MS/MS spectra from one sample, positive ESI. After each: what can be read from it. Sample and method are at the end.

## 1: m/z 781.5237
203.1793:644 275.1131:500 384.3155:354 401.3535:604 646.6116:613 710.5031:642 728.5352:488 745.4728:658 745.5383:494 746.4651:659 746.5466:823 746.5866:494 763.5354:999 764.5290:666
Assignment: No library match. No formula scored well. It comes off at 545 s.

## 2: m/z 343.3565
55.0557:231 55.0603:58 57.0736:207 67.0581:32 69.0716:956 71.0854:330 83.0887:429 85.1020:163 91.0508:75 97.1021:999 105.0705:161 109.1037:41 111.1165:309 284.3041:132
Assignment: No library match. No formula scored well. Small ions: 111.1165 C8H15+, 105.0705 C8H9+, 97.1021 C7H13+, 85.1020 C6H13+, 71.0854 C5H11+, 55.0557 C4H7+. It comes off at 551 s.

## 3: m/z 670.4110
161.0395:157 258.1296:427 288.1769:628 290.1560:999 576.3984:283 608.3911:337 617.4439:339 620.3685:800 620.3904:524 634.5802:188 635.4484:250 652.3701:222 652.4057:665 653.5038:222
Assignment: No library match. No formula scored well. It comes off at 552 s.

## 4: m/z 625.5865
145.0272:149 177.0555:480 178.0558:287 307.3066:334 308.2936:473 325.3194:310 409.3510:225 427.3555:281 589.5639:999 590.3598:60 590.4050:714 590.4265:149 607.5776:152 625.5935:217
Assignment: C38H77N2O4+; most likely C38H76N2O4 as [M+H]+. No structure assigned. It comes off at 553 s.

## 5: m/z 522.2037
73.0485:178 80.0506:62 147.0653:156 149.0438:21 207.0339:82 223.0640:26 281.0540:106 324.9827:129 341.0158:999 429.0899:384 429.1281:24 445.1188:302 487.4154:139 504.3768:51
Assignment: The ion is C18H36NO16+. Some main peaks are unassigned, so the spectrum may be mixed. It comes off at 556 s.

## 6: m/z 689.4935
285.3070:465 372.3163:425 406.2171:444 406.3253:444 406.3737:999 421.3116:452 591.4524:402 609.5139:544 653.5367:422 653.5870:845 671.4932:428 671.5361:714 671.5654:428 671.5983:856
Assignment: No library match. No formula scored well. It comes off at 558 s.

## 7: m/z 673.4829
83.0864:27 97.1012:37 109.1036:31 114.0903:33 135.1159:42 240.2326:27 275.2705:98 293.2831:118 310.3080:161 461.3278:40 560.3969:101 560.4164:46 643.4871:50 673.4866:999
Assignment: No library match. No formula scored well. Small ions: 97.1012 C7H13+, 83.0864 C6H11+. It comes off at 558 s.

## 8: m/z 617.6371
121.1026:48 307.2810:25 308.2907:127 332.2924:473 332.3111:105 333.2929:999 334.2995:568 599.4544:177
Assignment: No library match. Tentative formulas, best first: C41H81N2O+ 0.30. It comes off at 560 s.

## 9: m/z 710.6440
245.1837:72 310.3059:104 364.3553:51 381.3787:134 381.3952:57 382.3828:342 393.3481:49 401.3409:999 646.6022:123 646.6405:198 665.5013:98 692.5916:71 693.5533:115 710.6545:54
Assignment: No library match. Tentative formulas, best first: C47H84NO3+ 0.44. It comes off at 568 s.

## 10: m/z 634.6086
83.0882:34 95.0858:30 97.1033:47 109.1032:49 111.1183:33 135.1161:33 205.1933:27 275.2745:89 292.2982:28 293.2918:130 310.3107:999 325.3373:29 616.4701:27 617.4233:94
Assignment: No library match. Tentative formulas, best first: C41H80NO3+ 0.22. It comes off at 568 s.

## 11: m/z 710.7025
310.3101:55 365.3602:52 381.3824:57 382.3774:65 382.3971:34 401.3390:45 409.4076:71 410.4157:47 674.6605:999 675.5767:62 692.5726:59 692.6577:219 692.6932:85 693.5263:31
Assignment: Best ion formula, uncertain: C45H92NO4+. It comes off at 571 s.
Fragment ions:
  692.6932 = C45H90NO3+ (H2O lost)
  409.4076 = C27H53O2+
  310.3101 = C20H40NO+

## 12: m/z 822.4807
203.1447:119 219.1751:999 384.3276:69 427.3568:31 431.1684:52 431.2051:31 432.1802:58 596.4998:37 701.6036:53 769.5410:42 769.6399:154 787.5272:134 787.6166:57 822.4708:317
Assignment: [M+K]+ of C48H69N3O6; a weak lead is Irganox 3114, CC(C)(C)c1cc(Cn2c(=O)n(Cc3cc(C(C)(C)C)c(O)c(C(C)(C)C)c3)c(=O)n(Cc3cc(C(C)(C)C)c(O)c(C(C)(C)C)c3)c2=O)cc(C(C)(C)C)c1O or something close to it. Another ion of the same compound would help confirm this. It comes off at 571 s.
Fragment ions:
  384.3276 = C26H42NO+
  219.1751 = C15H23O+
  203.1447 = C14H19O+

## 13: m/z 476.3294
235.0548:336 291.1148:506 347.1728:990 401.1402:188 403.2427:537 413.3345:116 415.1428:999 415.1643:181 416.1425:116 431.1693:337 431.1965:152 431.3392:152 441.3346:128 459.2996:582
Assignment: Best ion formula, uncertain: C30H42N3O2+. It comes off at 572 s.

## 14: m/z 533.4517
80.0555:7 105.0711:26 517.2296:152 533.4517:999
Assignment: The ion is C32H62NaO4+. Another ion of the same compound would help confirm this. It comes off at 578 s.

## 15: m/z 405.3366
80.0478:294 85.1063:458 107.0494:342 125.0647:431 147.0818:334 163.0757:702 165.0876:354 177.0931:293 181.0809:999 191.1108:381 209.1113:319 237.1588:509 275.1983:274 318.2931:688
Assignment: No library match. No formula scored well. It comes off at 579 s.

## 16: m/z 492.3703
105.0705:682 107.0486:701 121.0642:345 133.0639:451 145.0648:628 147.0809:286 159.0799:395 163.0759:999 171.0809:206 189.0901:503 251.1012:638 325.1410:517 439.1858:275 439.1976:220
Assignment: Best ion formula, uncertain: C29H50NO5+. This scan alone may not settle the call. It comes off at 584 s.
Fragment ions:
  189.0901 = C12H13O2+
  171.0809 = C12H11O+
  163.0759 = C10H11O2+
  159.0799 = C11H11O+
  147.0809 = C10H11O+
  145.0648 = C10H9O+
  133.0639 = C9H9O+
  121.0642 = C8H9O+
  107.0486 = C7H7O+
  105.0705 = C8H9+

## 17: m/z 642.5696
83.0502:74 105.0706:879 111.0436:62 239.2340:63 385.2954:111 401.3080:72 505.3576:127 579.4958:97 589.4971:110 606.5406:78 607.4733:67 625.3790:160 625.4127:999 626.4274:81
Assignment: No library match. No formula scored well. Small ions: 105.0706 C8H9+, 83.0502 C5H7O+. It comes off at 584 s.

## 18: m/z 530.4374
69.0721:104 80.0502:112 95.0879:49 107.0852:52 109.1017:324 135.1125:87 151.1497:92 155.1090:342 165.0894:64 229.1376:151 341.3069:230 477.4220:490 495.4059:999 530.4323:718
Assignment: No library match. No formula scored well. Small ions: 109.1017 C8H13+, 80.0502 C5H6N+. It comes off at 585 s.

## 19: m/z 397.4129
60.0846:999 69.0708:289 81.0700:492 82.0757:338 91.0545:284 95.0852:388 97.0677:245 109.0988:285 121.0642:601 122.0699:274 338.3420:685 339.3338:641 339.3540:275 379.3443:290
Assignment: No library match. No formula scored well. Neutral losses: C3H9N to 338.3420. Small ions: 91.0545 C7H7+, 81.0700 C6H9+, 69.0708 C5H9+. It comes off at 588 s.

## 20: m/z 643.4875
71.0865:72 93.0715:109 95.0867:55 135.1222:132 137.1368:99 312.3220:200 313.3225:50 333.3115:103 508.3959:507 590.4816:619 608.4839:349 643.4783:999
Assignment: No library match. No formula scored well. Small ions: 95.0867 C7H11+, 71.0865 C5H11+. It comes off at 592 s.

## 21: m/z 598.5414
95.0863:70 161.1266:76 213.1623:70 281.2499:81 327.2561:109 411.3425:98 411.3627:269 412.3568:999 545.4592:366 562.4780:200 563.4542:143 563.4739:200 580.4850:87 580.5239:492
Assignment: Best ion formula, uncertain: C36H72NO5+. It comes off at 593 s.

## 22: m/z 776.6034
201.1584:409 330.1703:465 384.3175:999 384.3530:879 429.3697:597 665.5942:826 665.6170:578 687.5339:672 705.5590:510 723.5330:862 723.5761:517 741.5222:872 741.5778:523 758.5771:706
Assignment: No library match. No formula scored well. It comes off at 593 s.

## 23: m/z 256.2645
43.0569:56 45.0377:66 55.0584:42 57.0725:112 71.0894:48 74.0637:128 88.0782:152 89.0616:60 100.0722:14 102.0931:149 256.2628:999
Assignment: The ion is C16H34NO+. This scan alone may not settle the call. It comes off at 595 s.

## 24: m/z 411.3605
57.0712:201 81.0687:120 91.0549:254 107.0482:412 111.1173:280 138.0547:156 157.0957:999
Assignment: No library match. Tentative formulas, best first: C24H47N2O3+ 0.20. Small ions: 111.1173 C8H15+, 91.0549 C7H7+, 57.0712 C4H9+. It comes off at 596 s.

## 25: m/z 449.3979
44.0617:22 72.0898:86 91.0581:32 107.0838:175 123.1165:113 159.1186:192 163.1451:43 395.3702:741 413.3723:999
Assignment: Best ion formula, uncertain: C29H53O3+. This scan alone may not settle the call. It comes off at 607 s.

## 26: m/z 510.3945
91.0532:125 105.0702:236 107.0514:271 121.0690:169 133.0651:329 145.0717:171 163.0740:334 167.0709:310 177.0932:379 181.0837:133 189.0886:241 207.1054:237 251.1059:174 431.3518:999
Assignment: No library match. No formula scored well. Small ions: 105.0702 C8H9+. It comes off at 608 s.

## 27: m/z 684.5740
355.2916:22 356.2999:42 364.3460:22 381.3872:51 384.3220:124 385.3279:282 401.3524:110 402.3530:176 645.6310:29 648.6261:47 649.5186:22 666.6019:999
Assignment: Best ion formula, uncertain: C42H79KNO3+. Another ion of the same compound would help confirm this. Some main peaks are unassigned, so the spectrum may be mixed. It comes off at 609 s.

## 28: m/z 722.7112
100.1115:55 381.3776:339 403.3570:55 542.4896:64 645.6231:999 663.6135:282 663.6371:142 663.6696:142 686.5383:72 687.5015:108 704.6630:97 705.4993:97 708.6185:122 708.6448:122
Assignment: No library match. No formula scored well. Neutral losses: C3H9N to 663.6371. Small ions: 100.1115 C6H14N+. It comes off at 610 s.

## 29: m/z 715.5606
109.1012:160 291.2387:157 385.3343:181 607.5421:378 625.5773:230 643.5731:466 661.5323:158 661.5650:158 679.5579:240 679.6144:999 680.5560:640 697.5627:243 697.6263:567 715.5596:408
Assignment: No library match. No formula scored well. Neutral losses: 3 H2O to 661.5323. Small ions: 109.1012 C8H13+. It comes off at 611 s.

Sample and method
Source given for the study: unidentified soil organisms
Mass spectrometer: TripleTOF 5600
Study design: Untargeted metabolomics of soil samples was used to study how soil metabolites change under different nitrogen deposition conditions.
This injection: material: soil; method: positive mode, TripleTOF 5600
Dataset: Nitrogen deposition soil samples
Tags: untargeted soil metabolomics
MassIVE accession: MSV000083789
